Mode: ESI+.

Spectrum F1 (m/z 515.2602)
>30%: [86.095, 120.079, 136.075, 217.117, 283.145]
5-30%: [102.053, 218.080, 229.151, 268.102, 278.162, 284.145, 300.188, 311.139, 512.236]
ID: Fragments with one fitting formula: 120.079 C8H10N+, 86.095 C5H12N+. Commonly read as 120.079 (phenylalanine immonium), 86.095 (leucine or isoleucine immonium), though other structures fit. Retention 2.6 min.

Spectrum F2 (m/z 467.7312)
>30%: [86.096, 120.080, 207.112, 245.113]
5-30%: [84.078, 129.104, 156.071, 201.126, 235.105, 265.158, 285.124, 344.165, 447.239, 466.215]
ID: Fragments with one fitting formula: 120.080 C8H10N+, 86.096 C5H12N+. Commonly read as 120.080 (phenylalanine immonium), 86.096 (leucine or isoleucine immonium), though other structures fit. Retention 2.7 min.

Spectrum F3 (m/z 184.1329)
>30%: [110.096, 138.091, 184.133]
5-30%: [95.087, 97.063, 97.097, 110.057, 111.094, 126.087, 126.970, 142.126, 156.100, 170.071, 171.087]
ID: Neutral losses: C2H6O to 138.091. Ion formula C10H18NO2+; adduct and structure open. Retention 2.7 min.

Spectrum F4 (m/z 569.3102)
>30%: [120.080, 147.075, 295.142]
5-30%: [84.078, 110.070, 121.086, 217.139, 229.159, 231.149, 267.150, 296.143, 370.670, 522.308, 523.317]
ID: Fragments with one fitting formula: 147.075 C5H11N2O3+, 120.080 C8H10N+, 110.070 C5H8N3+. Commonly read as 120.080 (phenylalanine immonium), 110.070 (histidine immonium), though other structures fit. Retention 2.7 min.

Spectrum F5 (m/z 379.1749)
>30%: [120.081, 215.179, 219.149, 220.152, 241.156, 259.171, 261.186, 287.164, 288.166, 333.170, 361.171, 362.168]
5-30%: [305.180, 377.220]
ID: Fragments with one fitting formula: 120.081 C8H10N+. Commonly read as 120.081 (phenylalanine immonium), though other structures fit. Retention 2.7 min.

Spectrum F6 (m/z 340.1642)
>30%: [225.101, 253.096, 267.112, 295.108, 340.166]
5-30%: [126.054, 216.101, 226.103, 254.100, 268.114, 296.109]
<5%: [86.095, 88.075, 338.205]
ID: Best ion formula, uncertain: C19H22N3O3+. (p = 0.59). Retention 2.7 min.

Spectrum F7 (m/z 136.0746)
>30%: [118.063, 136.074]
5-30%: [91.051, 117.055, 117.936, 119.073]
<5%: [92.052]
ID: Neutral losses: H2O to 118.063. Best ion formula, uncertain: C8H10NO+. The call may need more than this one scan. Retention 2.7 min.

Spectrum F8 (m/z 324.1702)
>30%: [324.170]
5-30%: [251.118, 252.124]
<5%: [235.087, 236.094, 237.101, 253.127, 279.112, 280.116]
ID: Neutral losses: C2H7N to 279.112. [M+H]+ of C19H21N3O2; a weak lead is COc1ccc(-c2nc3ccc(C)cn3c2CC(=O)N(C)C)cc1 or something close to it. Class: Azoles. (p = 0.52). Retention 2.8 min.
Structure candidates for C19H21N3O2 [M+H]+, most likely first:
0.13 COc1ccc(-c2nc3ccc(C)cn3c2CC(=O)N(C)C)cc1
0.06 Cc1ccc(-c2[nH]c3cc(=O)c(C)cn3c2CC(=O)N(C)C)cc1
0.05 Cc1ccc(-c2nc3c(O)cc(C)cn3c2CC(=O)N(C)C)cc1
0.76 not listed

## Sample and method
Organism or sample type: Homo sapiens
Instrument: maXis
Study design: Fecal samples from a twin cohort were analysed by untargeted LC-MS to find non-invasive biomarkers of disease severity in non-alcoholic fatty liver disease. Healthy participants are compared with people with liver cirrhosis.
This injection: material: feces; extract: methanol-water (1:1); clinical group: healthy; method: reverse phase C18, ESI positive, maXis II
Study: twin study
